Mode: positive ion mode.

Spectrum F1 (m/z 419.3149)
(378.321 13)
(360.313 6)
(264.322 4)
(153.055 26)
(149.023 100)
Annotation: C26H43O4+; most likely C26H42O4 as [M+H]+. No structure assigned. Estimated probability 0.77. Elutes at 37.4 min.
Candidates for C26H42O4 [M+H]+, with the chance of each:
- Diisononyl phthalate, CC(C)CCCCCCOC(=O)c1ccccc1C(=O)OCCCCCCC(C)C, p=27%
- Octyl decyl phthalate, CCCCCCCCCCOC(=O)c1ccccc1C(=O)OCCCCCCCC, p=4%
- other, p=69%
Peak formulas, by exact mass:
- 149.023 C8H5O3+
- 153.055 C8H9O3+

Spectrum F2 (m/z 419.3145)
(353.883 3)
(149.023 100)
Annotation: C26H43O4+; most likely C26H42O4 as [M+H]+. No structure assigned. Likely class: Benzene and substituted derivatives. Estimated probability 0.74. Elutes at 38.3 min.
Candidates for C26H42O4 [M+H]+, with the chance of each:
- Diisononyl phthalate, CC(C)CCCCCCOC(=O)c1ccccc1C(=O)OCCCCCCC(C)C, p=30%
- 2-O-(5-methylhexyl) 1-O-undecyl benzene-1,2-dicarboxylate, CCCCCCCCCCCOC(=O)c1ccccc1C(=O)OCCCCC(C)C, p=5%
- Octyl decyl phthalate, CCCCCCCCCCOC(=O)c1ccccc1C(=O)OCCCCCCCC, p=4%
- 1-O-dodecyl 2-O-(4-methylpentyl) benzene-1,2-dicarboxylate, CCCCCCCCCCCCOC(=O)c1ccccc1C(=O)OCCCC(C)C, p=4%
- Dinonyl phthalate, CCCCCCCCCOC(=O)c1ccccc1C(=O)OCCCCCCCCC, p=3%
- other, p=54%
Peak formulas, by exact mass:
- 149.023 C8H5O3+

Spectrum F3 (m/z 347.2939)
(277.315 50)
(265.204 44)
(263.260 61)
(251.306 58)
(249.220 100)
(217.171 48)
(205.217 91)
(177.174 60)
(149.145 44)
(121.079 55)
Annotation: Tentative composition C23H39O2+. Some main peaks are unassigned, so the spectrum may be mixed. Elutes at 39.0 min.

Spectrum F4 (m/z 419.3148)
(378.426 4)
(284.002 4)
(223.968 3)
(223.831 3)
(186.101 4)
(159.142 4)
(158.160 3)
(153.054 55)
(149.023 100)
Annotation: C26H43O4+; most likely C26H42O4 as [M+H]+. No structure assigned. Estimated probability 0.73. Elutes at 39.5 min.
Candidates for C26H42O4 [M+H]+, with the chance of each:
- Diisononyl phthalate, CC(C)CCCCCCOC(=O)c1ccccc1C(=O)OCCCCCCC(C)C, p=17%
- Octyl decyl phthalate, CCCCCCCCCCOC(=O)c1ccccc1C(=O)OCCCCCCCC, p=5%
- 2-O-(5-methylhexyl) 1-O-undecyl benzene-1,2-dicarboxylate, CCCCCCCCCCCOC(=O)c1ccccc1C(=O)OCCCCC(C)C, p=4%
- 1-O-dodecyl 2-O-(4-methylpentyl) benzene-1,2-dicarboxylate, CCCCCCCCCCCCOC(=O)c1ccccc1C(=O)OCCCC(C)C, p=3%
- Dinonyl phthalate, CCCCCCCCCOC(=O)c1ccccc1C(=O)OCCCCCCCCC, p=3%
- other, p=68%
Peak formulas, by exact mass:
- 149.023 C8H5O3+
- 153.054 C8H9O3+

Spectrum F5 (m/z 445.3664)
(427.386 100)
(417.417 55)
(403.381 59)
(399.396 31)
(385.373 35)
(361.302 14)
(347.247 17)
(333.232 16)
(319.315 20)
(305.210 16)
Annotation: Ion formula C29H49O3+; adduct and structure open. This scan alone may not settle the call. Some main peaks are unassigned, so the spectrum may be mixed. Elutes at 39.7 min.

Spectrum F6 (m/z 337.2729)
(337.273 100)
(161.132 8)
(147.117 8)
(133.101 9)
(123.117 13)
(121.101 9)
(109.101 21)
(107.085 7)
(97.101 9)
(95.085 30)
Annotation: Probably MG 18:2, C21H38O4, as [M+H-H2O]+. Estimated probability 0.72. Elutes at 39.9 min.
Peak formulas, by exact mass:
- 95.085 C7H11+
- 97.101 C7H13+
- 107.085 C8H11+
- 109.101 C8H13+
- 121.101 C9H13+
- 123.117 C9H15+
- 133.101 C10H13+
- 147.117 C11H15+
- 161.132 C12H17+
- 337.273 precursor

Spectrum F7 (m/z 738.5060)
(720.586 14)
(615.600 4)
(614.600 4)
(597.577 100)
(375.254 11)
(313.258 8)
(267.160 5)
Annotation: Ion formula C41H73NO8P+; adduct and structure open. This scan alone may not settle the call. Some main peaks are unassigned, so the spectrum may be mixed. Elutes at 40.5 min.

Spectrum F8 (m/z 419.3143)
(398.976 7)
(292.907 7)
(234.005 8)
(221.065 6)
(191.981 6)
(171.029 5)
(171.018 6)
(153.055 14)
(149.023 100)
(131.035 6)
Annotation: C26H43O4+; most likely C26H42O4 as [M+H]+. No structure assigned. Likely class: Benzene and substituted derivatives. Estimated probability 0.71. Elutes at 40.5 min.
Candidates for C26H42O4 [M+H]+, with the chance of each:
- Diisononyl phthalate, CC(C)CCCCCCOC(=O)c1ccccc1C(=O)OCCCCCCC(C)C, p=18%
- Octyl decyl phthalate, CCCCCCCCCCOC(=O)c1ccccc1C(=O)OCCCCCCCC, p=6%
- 2-O-(5-methylhexyl) 1-O-undecyl benzene-1,2-dicarboxylate, CCCCCCCCCCCOC(=O)c1ccccc1C(=O)OCCCCC(C)C, p=4%
- Dinonyl phthalate, CCCCCCCCCOC(=O)c1ccccc1C(=O)OCCCCCCCCC, p=4%
- 1-O-dodecyl 2-O-(4-methylpentyl) benzene-1,2-dicarboxylate, CCCCCCCCCCCCOC(=O)c1ccccc1C(=O)OCCCC(C)C, p=4%
- other, p=64%
Peak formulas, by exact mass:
- 149.023 C8H5O3+
- 153.055 C8H9O3+

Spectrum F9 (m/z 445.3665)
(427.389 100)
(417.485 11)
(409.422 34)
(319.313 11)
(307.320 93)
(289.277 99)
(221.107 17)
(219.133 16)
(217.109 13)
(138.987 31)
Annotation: Tentative composition C29H49O3+. This scan alone may not settle the call. Some main peaks are unassigned, so the spectrum may be mixed. Elutes at 40.9 min.

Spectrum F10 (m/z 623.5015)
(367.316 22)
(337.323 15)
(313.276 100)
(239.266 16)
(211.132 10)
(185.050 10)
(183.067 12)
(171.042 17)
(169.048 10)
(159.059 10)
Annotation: Ion formula C41H67O4+; adduct and structure open. This scan alone may not settle the call. Elutes at 41.0 min.

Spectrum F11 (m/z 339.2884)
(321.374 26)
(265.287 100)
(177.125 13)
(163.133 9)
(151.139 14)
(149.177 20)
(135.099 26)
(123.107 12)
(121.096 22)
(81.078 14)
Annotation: Ion formula C21H39O3+; adduct and structure open. This scan alone may not settle the call. Some main peaks are unassigned, so the spectrum may be mixed. Elutes at 41.1 min.

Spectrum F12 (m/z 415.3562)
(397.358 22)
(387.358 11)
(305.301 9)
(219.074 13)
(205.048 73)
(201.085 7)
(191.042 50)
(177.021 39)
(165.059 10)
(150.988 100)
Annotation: Ion formula C28H47O2+; adduct and structure open. This scan alone may not settle the call. Some main peaks are unassigned, so the spectrum may be mixed. Elutes at 41.4 min.

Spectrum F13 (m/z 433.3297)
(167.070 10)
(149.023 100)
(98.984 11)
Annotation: [M+H]+ of C27H44O4; a weak lead is 2-O-(6-methylheptyl) 1-O-undecyl benzene-1,2-dicarboxylate, CCCCCCCCCCCOC(=O)c1ccccc1C(=O)OCCCCCC(C)C or something close to it. Estimated probability 0.51. Elutes at 41.4 min.
Peak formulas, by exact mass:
- 149.023 C8H5O3+
- 167.070 C9H11O3+

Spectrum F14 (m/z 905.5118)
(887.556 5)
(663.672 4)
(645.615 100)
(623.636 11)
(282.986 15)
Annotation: Ion formula C47H79NaO13P+; adduct and structure open. This scan alone may not settle the call. Some main peaks are unassigned, so the spectrum may be mixed. Elutes at 41.8 min.

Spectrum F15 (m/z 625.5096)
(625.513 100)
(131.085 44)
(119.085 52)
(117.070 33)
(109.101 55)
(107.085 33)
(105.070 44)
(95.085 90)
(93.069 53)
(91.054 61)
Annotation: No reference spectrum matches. No confident formula. By mass alone: 131.085 C10H11+, 119.085 C9H11+, 117.070 C9H9+, 109.101 C8H13+, 107.085 C8H11+, 105.070 C8H9+, 95.085 C7H11+, 93.069 C7H9+, 91.054 C7H7+. Elutes at 41.8 min.

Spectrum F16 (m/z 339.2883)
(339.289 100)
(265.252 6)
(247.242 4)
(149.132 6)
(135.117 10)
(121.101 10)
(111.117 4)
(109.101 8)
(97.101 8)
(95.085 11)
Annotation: C21H39O3+; most likely C21H40O4 as [M+H-H2O]+. No structure assigned. Estimated probability 0.84. Elutes at 42.0 min.
Peak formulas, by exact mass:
- 95.085 C7H11+
- 97.101 C7H13+
- 109.101 C8H13+
- 111.117 C8H15+
- 121.101 C9H13+
- 135.117 C10H15+
- 149.132 C11H17+
- 247.242 C18H31+
- 265.252 C18H33O+
- 339.289 precursor

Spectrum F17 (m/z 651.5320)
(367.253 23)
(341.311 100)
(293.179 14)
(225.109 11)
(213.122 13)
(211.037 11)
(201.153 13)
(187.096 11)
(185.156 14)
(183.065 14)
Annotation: Ion formula C43H71O4+; adduct and structure open. This scan alone may not settle the call. Some main peaks are unassigned, so the spectrum may be mixed. Elutes at 42.4 min.

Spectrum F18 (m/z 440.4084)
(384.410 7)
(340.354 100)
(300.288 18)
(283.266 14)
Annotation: Tentative composition C27H54NO3+. Elutes at 42.8 min.

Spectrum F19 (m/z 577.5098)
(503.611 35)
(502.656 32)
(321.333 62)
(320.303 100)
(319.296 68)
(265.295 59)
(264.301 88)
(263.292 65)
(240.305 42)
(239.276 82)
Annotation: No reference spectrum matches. No confident formula. Elutes at 42.8 min.

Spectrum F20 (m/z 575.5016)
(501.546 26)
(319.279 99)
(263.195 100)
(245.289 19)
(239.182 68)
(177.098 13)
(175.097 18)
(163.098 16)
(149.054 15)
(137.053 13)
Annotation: Ion formula C37H67O4+; adduct and structure open. This scan alone may not settle the call. Some main peaks are unassigned, so the spectrum may be mixed. Elutes at 43.0 min.

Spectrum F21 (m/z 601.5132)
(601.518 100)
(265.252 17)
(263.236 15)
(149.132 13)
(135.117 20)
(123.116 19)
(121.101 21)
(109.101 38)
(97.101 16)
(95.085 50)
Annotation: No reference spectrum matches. Tentative formulas, best first: C34H69N2O6+ (96% of fragment height). If C34H69N2O6+: fragments: 265.252 C18H33O+, 263.236 C18H31O+, 149.132 C11H17+, 135.117 C10H15+, 123.116 C9H15+, 121.101 C9H13+, 109.101 C8H13+, 97.101 C7H13+, 95.085 C7H11+. Elutes at 43.4 min.

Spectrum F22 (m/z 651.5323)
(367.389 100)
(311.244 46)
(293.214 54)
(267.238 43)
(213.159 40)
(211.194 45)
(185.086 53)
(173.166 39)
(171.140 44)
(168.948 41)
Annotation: Ion formula C43H71O4+; adduct and structure open. This scan alone may not settle the call. Some main peaks are unassigned, so the spectrum may be mixed. Elutes at 43.5 min.

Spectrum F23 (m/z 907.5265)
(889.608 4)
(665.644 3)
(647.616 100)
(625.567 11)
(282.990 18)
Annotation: Tentative composition C47H81NaO13P+. This ion alone may not settle the call. Elutes at 43.7 min.

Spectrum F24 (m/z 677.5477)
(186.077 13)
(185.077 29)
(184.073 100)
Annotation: Reads as inorganic or metal-containing ion. This scan alone may not settle the call. Estimated probability 0.68. Elutes at 44.3 min.

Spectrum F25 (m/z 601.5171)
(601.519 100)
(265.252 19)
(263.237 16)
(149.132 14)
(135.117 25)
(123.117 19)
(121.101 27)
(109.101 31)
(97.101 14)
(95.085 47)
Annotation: C39H69O4+; most likely C39H70O5 as [M+H-H2O]+. No structure assigned. Estimated probability 0.84. Elutes at 44.4 min.
Peak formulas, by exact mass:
- 95.085 C7H11+
- 97.101 C7H13+
- 109.101 C8H13+
- 121.101 C9H13+
- 123.117 C9H15+
- 135.117 C10H15+
- 149.132 C11H17+
- 263.237 C18H31O+
- 265.252 C18H33O+
- 601.519 precursor

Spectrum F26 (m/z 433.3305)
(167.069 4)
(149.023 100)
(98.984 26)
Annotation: [M+H]+ of C27H44O4; a weak lead is 2-O-(6-methylheptyl) 1-O-undecyl benzene-1,2-dicarboxylate, CCCCCCCCCCCOC(=O)c1ccccc1C(=O)OCCCCCC(C)C or something close to it. Estimated probability 0.51. Elutes at 44.8 min.
Peak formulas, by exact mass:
- 149.023 C8H5O3+
- 167.069 C9H11O3+

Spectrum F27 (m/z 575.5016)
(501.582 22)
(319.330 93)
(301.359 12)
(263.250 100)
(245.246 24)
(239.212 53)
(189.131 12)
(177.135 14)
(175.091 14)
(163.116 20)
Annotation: Ion formula C37H67O4+; adduct and structure open. This scan alone may not settle the call. Some main peaks are unassigned, so the spectrum may be mixed. Elutes at 45.3 min.

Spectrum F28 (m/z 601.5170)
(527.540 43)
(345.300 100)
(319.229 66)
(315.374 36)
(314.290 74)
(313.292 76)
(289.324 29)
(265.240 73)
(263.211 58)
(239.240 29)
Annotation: Ion formula C39H69O4+; adduct and structure open. This scan alone may not settle the call. Some main peaks are unassigned, so the spectrum may be mixed. Elutes at 45.5 min.

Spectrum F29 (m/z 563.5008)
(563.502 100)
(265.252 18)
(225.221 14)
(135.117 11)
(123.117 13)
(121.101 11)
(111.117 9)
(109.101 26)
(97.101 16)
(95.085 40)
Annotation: C36H67O4+; most likely C36H68O5 as [M+H-H2O]+. No structure assigned. Estimated probability 0.89. Elutes at 45.8 min.
Peak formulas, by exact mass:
- 95.085 C7H11+
- 97.101 C7H13+
- 109.101 C8H13+
- 111.117 C8H15+
- 121.101 C9H13+
- 123.117 C9H15+
- 135.117 C10H15+
- 225.221 C15H29O+
- 265.252 C18H33O+
- 563.502 precursor

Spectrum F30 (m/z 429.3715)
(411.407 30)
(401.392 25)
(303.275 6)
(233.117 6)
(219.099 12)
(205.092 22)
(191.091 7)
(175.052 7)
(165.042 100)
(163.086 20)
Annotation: Ion formula C29H49O2+; adduct and structure open. This scan alone may not settle the call. Some main peaks are unassigned, so the spectrum may be mixed. Elutes at 45.8 min.

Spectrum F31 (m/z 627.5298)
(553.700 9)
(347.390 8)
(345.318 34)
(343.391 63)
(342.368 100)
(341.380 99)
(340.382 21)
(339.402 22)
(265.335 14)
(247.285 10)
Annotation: Ion formula C41H71O4+; adduct and structure open. This scan alone may not settle the call. Some main peaks are unassigned, so the spectrum may be mixed. Elutes at 46.0 min.

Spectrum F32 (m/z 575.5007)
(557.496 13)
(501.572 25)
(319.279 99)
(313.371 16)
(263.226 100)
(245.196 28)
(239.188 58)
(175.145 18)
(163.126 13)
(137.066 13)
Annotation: Ion formula C37H67O4+; adduct and structure open. This scan alone may not settle the call. Some main peaks are unassigned, so the spectrum may be mixed. Elutes at 46.4 min.

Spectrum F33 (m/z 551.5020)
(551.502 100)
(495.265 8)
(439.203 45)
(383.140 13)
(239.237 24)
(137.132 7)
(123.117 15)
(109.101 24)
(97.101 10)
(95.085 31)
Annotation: Ion formula C35H67O4+; adduct and structure open. This scan alone may not settle the call. Estimated probability 0.92. Elutes at 46.4 min.
Peak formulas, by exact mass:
- 95.085 C7H11+
- 97.101 C7H13+
- 109.101 C8H13+
- 123.117 C9H15+
- 137.132 C10H17+
- 239.237 C16H31O+
- 551.502 precursor

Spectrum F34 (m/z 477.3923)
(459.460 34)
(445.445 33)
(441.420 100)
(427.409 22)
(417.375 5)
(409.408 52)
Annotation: Ion formula C30H53O4+; adduct and structure open. This scan alone may not settle the call. Some main peaks are unassigned, so the spectrum may be mixed. Elutes at 46.5 min.

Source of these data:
Species: Papio anubis
Instrument: LTQ Orbitrap Velos (Thermo Scientific)
Sample: material: fetal cardiac tissue
Data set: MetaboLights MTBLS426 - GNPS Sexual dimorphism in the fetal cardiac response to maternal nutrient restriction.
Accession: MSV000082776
